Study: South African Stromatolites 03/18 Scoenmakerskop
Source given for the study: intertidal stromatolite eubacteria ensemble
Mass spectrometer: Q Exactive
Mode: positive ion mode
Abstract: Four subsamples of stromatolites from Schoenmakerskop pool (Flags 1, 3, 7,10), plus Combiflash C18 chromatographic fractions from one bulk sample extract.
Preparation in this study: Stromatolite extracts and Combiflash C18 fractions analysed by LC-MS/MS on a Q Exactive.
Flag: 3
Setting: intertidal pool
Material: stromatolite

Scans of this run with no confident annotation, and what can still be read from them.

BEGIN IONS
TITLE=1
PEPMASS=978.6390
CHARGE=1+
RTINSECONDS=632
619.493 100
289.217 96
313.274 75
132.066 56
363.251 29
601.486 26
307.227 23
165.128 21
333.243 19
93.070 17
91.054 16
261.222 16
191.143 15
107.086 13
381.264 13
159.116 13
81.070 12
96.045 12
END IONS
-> Low-mass fragments fit 165.128 C11H17O+, 159.116 C12H15+, 132.066 C5H10NO3+, 107.086 C8H11+, 96.045 C5H6NO+, 93.070 C7H9+, 91.054 C7H7+, 81.070 C6H9+.

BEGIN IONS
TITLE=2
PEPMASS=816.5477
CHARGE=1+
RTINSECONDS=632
587.431 100
339.290 88 C21H39O3+
267.159 51 C15H23O4+
137.060 43 C8H9O2+
249.149 36 C15H21O3+
619.459 16
323.185 15 C18H27O5+
95.086 9 C7H11+
203.143 7 C14H19O+
221.154 7 C14H21O2+
81.070 7 C6H9+
107.086 7 C8H11+
213.127 7 C15H17O+
185.133 6 C14H17+
111.044 6 C6H7O2+
83.086 5 C6H11+
109.101 4 C8H13+
175.148 4 C13H19+
END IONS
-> Ion formula probably C45H80NNaO8P+. This ion alone may not settle the call. (p = 0.53)

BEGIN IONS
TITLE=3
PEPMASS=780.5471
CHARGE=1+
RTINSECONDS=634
311.222 100 C18H31O4+
100.039 27 C4H6NO2+
600.481 26
310.237 24 C18H32NO3+
582.470 20
292.226 19 C18H30NO2+
328.250 19 C18H34NO4+
618.495 19 C34H68NO8+ loss of C6H10O5
346.260 16 C18H36NO5+
293.211 14 C18H29O3+
109.101 12 C8H13+
197.190 12 C13H25O+
118.050 9 C4H8NO3+
81.070 9 C6H9+
264.233 8 C17H30NO+
97.101 8 C7H13+
95.086 8 C7H11+
130.050 8 C5H8NO3+
END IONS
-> Tentatively the lipid Hex2Cer 28:0;O2 (C40H77NO13, [M+H]+). (p = 0.56)

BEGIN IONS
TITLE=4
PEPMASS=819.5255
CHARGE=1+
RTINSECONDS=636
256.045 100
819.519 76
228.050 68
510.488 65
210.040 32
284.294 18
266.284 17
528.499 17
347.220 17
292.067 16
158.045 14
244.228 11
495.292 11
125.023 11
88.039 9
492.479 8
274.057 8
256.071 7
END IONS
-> Low-mass fragments fit 88.039 C3H6NO2+.

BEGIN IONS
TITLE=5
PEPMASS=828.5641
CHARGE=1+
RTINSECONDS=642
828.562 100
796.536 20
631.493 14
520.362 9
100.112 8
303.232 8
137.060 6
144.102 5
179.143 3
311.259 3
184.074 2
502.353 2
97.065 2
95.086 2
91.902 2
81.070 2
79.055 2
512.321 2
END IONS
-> Mass differences fit CH4O to 796.536. Low-mass fragments fit 144.102 C7H14NO2+, 100.112 C6H14N+, 97.065 C6H9O+, 95.086 C7H11+, 81.070 C6H9+, 79.055 C6H7+.

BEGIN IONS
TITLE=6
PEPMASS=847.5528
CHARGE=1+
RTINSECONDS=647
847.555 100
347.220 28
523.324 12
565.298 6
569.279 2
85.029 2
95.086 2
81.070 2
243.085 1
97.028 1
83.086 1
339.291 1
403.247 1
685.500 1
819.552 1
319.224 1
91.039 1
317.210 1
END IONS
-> Low-mass fragments fit 97.028 C5H5O2+, 95.086 C7H11+, 85.029 C4H5O2+, 81.070 C6H9+.

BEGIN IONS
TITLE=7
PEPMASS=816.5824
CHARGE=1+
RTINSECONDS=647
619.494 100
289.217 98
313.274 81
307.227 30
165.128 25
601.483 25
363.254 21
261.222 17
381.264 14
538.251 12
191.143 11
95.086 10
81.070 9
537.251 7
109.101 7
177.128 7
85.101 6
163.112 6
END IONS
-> Low-mass fragments fit 165.128 C11H17O+, 163.112 C11H15O+, 109.101 C8H13+, 95.086 C7H11+, 85.101 C6H13+, 81.070 C6H9+.

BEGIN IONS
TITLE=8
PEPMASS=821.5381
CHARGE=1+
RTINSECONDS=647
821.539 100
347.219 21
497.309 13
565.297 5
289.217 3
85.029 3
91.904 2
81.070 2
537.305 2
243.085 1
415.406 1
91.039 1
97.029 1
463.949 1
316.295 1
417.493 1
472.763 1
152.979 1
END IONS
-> Low-mass fragments fit 97.029 C5H5O2+, 91.039 C3H7O3+, 85.029 C4H5O2+, 81.070 C6H9+.
